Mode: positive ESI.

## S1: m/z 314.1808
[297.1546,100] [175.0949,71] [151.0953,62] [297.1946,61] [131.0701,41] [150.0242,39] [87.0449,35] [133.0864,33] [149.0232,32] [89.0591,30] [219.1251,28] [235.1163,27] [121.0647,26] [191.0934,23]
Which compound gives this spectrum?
Mass differences fit NH3 to 297.1546. Small ions: 133.0864 C6H13O3+, 89.0591 C4H9O2+, 87.0449 C4H7O2+. Possible markers: 133.0864 (polyethylene glycol unit), 89.0591 (polyethylene glycol unit). RT 24 s.

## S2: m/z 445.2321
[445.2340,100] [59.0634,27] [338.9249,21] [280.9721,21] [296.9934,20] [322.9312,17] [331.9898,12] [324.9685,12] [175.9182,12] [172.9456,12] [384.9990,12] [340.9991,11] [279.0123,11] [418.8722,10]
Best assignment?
Ion formula C24H33N2O6+; adduct and structure open. Another ion of the same compound would help confirm this. Much of the strong signal is not assigned to this ion. RT 37 s.

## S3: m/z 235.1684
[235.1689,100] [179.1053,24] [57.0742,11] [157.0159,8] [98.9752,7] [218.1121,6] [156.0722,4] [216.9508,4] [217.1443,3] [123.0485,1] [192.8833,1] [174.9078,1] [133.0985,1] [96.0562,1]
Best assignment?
C15H23O2+; most likely C15H22O2 as [M+H]+. No structure assigned. RT 66 s.

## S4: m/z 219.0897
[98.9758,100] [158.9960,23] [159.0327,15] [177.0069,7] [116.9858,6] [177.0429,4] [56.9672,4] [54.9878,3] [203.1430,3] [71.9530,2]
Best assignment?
Likely metal adduct ion. (p = 0.71). RT 69 s.

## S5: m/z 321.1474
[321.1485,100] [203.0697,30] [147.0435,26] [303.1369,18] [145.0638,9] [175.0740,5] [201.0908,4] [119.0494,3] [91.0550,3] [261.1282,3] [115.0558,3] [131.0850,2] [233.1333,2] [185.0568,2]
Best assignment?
C21H21O3+; most likely C21H20O3 as [M+H]+. No structure assigned. (p = 0.76). RT 29 s.
Peak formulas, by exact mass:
- 321.1485 = C21H21O3+ precursor
- 303.1369 = C21H19O2+ (H2O lost)
- 261.1282 = C19H17O+ (C2H4O2 lost)
- 233.1333 = C18H17+ (C3H4O3 lost)
- 203.0697 = C12H11O3+ (C9H10 lost)
- 201.0908 = C13H13O2+ (C8H8O lost)
- 147.0435 = C9H7O2+ (C12H14O lost)
- 131.0850 = C10H11+ (C11H10O3 lost)
- 119.0494 = C8H7O+
- 91.0550 = C7H7+

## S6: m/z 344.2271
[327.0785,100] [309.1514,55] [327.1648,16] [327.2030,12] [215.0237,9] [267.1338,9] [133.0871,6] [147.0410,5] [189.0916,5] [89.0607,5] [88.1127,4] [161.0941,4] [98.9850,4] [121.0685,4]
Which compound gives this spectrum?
Ion formula C14H34NO8+; adduct and structure open. Much of the strong signal is not assigned to this ion. RT 26 s.

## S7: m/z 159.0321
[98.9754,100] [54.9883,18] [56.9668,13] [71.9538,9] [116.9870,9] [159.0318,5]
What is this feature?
Likely inorganic or metal-containing ion. (p = 0.80). RT 74 s.

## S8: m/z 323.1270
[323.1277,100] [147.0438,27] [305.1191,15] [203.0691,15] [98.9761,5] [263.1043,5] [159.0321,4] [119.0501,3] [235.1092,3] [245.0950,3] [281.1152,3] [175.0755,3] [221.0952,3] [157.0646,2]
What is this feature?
C20H19O4+; most likely C20H18O4 as [M+H]+. No structure assigned. This scan alone may not settle the call. (p = 0.73). RT 30 s.
Peak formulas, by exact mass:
- 323.1277 = C20H19O4+ precursor
- 305.1191 = C20H17O3+ (H2O lost)
- 221.0952 = C16H13O+ (C4H6O3 lost)
- 175.0755 = C11H11O2+ (C9H8O2 lost)
- 157.0646 = C11H9O+ (C9H10O3 lost)
- 147.0438 = C9H7O2+ (C11H12O2 lost)
- 119.0501 = C8H7O+

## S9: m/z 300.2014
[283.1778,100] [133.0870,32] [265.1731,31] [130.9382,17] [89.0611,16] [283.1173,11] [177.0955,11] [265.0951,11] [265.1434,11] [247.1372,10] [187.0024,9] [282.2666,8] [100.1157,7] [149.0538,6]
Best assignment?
Ion formula C12H30NO7+; adduct and structure open. This scan alone may not settle the call. RT 26 s.

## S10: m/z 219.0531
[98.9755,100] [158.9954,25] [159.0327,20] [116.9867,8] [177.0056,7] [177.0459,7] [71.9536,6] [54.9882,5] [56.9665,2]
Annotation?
Likely metal adduct ion. (p = 0.60). RT 56 s.

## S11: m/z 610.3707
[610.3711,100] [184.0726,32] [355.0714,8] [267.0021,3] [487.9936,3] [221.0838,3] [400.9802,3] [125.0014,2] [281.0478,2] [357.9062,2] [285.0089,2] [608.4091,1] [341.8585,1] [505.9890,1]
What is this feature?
C29H57NO10P+; most likely C29H56NO10P as [M+H]+. No structure assigned. Likely class: Glycerophospholipids. This scan alone may not settle the call. (p = 0.84). RT 70 s.
Peak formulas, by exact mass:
- 610.3711 = C29H57NO10P+ precursor
- 184.0726 = C5H15NO4P+

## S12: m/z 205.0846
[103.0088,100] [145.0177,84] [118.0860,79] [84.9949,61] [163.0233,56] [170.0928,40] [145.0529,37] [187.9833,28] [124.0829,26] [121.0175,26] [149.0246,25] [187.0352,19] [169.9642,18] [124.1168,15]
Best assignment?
Best ion formula, uncertain: C12H13O3+. This scan alone may not settle the call. Much of the strong signal is not assigned to this ion. RT 76 s.

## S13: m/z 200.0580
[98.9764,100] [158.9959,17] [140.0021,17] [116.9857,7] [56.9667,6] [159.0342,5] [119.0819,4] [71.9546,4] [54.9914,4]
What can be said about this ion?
Likely calcium adduct ion: CaC7H14NO3+. (p = 0.58). RT 55 s.

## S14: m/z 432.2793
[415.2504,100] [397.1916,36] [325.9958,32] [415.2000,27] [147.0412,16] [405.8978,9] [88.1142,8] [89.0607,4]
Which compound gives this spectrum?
Best ion formula, uncertain: C18H42NO10+. This scan alone may not settle the call. RT 27 s.

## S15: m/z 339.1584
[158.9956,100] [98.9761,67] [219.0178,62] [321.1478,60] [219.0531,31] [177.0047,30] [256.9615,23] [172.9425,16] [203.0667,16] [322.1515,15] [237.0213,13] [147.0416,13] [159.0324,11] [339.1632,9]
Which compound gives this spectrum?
Best ion formula, uncertain: C21H23O4+. Another ion of the same compound would help confirm this. Much of the strong signal is not assigned to this ion. RT 31 s.

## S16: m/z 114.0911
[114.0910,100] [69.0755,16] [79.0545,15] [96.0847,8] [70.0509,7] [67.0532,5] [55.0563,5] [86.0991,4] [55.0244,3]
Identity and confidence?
Mass differences fit H2O + NH3 to 79.0545. RT 55 s.

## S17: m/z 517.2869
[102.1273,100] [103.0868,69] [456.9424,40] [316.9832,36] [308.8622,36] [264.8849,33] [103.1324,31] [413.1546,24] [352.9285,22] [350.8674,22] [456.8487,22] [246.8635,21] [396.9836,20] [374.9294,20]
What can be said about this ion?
Small ions: 103.0868 C4H11N2O+, 102.1273 C6H16N+. RT 45 s.

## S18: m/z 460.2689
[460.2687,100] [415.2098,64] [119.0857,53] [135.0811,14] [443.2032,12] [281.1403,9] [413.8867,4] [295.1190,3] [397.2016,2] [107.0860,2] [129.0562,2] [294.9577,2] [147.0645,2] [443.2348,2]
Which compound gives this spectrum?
Best ion formula, uncertain: C26H38NO6+. (p = 0.59). RT 44 s.
Peak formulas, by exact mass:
- 460.2687 = C26H38NO6+ precursor
- 415.2098 = C24H31O6+ (C2H7N lost)
- 295.1190 = C15H19O6+ (C11H19N lost)
- 281.1403 = C18H19NO2+•
- 135.0811 = C9H11O+
- 119.0857 = C9H11+

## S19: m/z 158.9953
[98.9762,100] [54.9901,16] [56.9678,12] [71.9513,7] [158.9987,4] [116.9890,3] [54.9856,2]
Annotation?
Likely inorganic or metal-containing ion. (p = 0.80). RT 52 s.

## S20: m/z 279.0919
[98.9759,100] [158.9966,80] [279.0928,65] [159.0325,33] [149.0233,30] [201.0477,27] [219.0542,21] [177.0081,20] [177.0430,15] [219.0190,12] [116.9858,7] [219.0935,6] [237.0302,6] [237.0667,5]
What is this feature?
Ion formula C18H16OP+; adduct and structure open. Much of the strong signal is not assigned to this ion. RT 56 s.

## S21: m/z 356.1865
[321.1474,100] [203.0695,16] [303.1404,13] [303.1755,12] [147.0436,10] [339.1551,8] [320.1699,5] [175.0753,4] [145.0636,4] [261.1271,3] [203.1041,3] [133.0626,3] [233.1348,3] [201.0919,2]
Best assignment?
Likely calcium adduct ion: CaC17H32O5+. (p = 0.74). RT 32 s.

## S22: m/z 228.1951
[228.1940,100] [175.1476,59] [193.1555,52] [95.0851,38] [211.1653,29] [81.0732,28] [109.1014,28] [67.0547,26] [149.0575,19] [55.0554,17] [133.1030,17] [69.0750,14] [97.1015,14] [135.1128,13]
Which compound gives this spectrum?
Small ions: 109.1014 C8H13+, 97.1015 C7H13+, 95.0851 C7H11+, 67.0547 C5H7+. RT 74 s.

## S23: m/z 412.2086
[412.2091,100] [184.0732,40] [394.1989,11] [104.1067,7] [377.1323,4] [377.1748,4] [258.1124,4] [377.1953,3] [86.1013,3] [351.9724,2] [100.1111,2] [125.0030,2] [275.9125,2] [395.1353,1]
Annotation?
C17H35NO8P+; most likely C17H34NO8P as [M+H]+. No structure assigned. (p = 0.71). RT 24 s.
Peak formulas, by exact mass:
- 412.2091 = C17H35NO8P+ precursor
- 394.1989 = C17H33NO7P+ (H2O lost)
- 377.1748 = C17H30O7P+ (H2O + NH3 lost)
- 184.0732 = C5H15NO4P+
- 104.1067 = C5H14NO+

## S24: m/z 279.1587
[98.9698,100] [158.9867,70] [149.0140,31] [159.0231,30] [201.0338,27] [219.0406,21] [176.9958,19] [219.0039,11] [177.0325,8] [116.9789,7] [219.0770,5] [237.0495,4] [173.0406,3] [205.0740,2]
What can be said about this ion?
Likely calcium adduct ion: CaC10H27N2O4+. This scan alone may not settle the call. (p = 0.72). RT 12 s.

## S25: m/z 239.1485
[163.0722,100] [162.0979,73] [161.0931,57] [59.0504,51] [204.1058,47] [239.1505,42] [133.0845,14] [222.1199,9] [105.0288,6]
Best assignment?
Best ion formula, uncertain: C10H23O6+. The call may need more than this one scan. RT 26 s.

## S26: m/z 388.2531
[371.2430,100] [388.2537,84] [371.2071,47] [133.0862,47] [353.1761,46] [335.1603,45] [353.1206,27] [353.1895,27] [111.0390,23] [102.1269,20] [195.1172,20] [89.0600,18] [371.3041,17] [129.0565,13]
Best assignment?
Ion formula C16H38NO9+; adduct and structure open. This scan alone may not settle the call. Much of the strong signal is not assigned to this ion. RT 27 s.

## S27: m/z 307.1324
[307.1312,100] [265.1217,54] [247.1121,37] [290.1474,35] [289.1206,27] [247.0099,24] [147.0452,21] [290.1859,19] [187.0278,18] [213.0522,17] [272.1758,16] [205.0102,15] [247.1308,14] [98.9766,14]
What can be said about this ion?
Mass differences fit C2H2O to 265.1217, C2H4O2 to 247.1121. RT 34 s.

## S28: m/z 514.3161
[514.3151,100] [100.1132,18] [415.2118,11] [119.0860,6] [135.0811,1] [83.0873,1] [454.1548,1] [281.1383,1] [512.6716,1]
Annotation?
Small ions: 135.0811 C9H11O+, 119.0860 C9H11+. RT 42 s.

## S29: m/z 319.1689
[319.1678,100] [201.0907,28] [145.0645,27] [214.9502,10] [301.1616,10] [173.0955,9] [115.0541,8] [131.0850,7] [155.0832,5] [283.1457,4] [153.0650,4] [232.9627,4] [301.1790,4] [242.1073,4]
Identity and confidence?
Best ion formula, uncertain: C22H23O2+. (p = 0.56). RT 31 s.
Ranked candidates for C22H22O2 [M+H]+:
- 1,4-bis(2,3-dihydro-1H-inden-5-yl)butane-1,4-dione, O=C(CCC(=O)c1ccc2c(c1)CCC2)c1ccc2c(c1)CCC2, p=0.37
- something else, p=0.63
Peak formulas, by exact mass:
- 319.1678 = C22H23O2+ precursor
- 201.0907 = C13H13O2+ (C9H10 lost)
- 173.0955 = C12H13O+ (C10H10O lost)
- 145.0645 = C10H9O+ (C12H14O lost)
- 131.0850 = C10H11+ (C12H12O2 lost)
- 115.0541 = C9H7+

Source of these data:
Sample metadata: run type: pooled QC
Data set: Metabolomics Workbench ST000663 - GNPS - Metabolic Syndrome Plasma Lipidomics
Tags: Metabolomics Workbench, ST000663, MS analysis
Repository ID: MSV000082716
